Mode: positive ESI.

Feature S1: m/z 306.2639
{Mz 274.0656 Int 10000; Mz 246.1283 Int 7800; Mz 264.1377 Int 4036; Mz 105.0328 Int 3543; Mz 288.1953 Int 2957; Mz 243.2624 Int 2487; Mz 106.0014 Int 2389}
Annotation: Tentative composition C16H36NO4+. This scan alone may not settle the call. It comes off at 14.9 min.

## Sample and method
Source given for the study: environmental samples
Mass spectrometer: Q Exactive
Preparation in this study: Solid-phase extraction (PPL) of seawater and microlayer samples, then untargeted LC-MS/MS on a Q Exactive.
Extract: solid-phase extraction (PPL)
Material: dissolved organic matter
Setting: seaspray mesocosm
Project: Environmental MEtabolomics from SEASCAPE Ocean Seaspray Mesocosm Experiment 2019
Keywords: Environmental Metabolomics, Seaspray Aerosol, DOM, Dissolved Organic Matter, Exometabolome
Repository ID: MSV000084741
